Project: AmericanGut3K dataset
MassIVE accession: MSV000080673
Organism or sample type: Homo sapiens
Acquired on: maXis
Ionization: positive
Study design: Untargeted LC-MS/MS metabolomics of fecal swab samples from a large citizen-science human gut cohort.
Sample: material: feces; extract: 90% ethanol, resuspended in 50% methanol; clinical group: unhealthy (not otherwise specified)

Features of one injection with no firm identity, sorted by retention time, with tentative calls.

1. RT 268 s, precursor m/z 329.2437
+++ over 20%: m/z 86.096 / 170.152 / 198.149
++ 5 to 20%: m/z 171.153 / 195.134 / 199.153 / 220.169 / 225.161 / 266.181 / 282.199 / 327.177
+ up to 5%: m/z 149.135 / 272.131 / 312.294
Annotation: C17H33N2O4+; most likely C17H32N2O4 as [M+H]+. No structure assigned. Confidence 0.81.
Peaks: m/z 86.096 C5H12N+; m/z 170.152 C10H20NO+; m/z 195.134 C7H19N2O4+; m/z 198.149 C11H20NO2+; m/z 220.169 C14H22NO+

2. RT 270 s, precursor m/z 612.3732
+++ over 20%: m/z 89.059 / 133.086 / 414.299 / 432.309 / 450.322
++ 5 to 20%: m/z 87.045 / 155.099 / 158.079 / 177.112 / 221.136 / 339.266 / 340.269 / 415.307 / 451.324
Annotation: C32H54NO10+; most likely C32H53NO10 as [M+H]+. No structure assigned. Confidence 0.83.
Peaks: m/z 87.045 C4H7O2+; m/z 89.059 C4H9O2+; m/z 133.086 C6H13O3+; m/z 177.112 C8H17O4+; m/z 221.136 C10H21O5+; m/z 339.266 C24H35O+; m/z 414.299 C26H40NO3+; m/z 415.307 C26H41NO3+•; m/z 432.309 C26H42NO4+; m/z 450.322 C26H44NO5+
Chance of each structure for C32H53NO10 [M+H]+: CC(CCC(=O)NCC(=O)O)C1CCC2C3CCC4CC(OC5OC(CO)C(O)C(O)C5O)CCC4(C)C3CC(O)C12C, p=0.22; CC(CCC(=O)NCC(=O)O)C1CCC2C3C(O)CC4CC(OC5OC(CO)C(O)C(O)C5O)CCC4(C)C3CCC12C (in silico), p=0.08; something else, p=0.70

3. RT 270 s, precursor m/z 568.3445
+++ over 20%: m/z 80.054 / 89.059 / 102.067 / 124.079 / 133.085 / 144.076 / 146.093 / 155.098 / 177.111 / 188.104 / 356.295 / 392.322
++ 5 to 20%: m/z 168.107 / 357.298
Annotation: Ion formula probably C30H50NO9+. A better scan would help confirm this. Confidence 0.78.
Peaks: m/z 89.059 C4H9O2+; m/z 133.085 C6H13O3+; m/z 177.111 C8H17O4+; m/z 356.295 C24H38NO+

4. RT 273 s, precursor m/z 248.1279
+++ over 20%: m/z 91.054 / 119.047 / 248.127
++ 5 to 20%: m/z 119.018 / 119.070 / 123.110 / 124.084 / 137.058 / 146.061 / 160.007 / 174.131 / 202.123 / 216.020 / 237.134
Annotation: C14H18NO3+; most likely C14H17NO3 as [M+H]+. No structure assigned.

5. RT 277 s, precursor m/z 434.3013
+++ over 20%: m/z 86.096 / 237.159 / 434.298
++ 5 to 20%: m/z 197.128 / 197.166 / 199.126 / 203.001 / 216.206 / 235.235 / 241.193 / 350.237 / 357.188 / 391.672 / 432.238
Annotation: Ion formula probably C24H40N3O4+. Confidence 0.55.
Peaks: m/z 86.096 C5H12N+; m/z 197.128 C10H17N2O2+; m/z 216.206 C11H26N3O+; m/z 237.159 C13H21N2O2+; m/z 434.298 C24H40N3O4+ precursor

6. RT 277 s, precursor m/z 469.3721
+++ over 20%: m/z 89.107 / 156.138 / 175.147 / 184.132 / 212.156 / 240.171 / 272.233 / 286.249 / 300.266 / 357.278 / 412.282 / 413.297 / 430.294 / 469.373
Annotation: Small ions: 156.138 C9H18NO+, 89.107 C4H13N2+. No formula scored well. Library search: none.

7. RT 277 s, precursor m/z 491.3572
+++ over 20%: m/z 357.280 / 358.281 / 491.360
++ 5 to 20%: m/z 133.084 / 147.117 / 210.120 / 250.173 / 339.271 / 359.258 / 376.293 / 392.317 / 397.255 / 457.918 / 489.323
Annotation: Small ions: 147.117 C11H15+. No formula scored well. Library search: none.

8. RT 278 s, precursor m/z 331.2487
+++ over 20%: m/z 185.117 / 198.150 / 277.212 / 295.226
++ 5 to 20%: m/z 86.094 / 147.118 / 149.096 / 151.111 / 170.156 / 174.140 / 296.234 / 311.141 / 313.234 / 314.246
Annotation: Ion formula probably C18H35O5+. Class: Fatty Acyls. Confidence 0.59.
Peaks: m/z 149.096 C10H13O+; m/z 151.111 C10H15O+; m/z 185.117 C10H17O3+; m/z 295.226 C18H31O3+
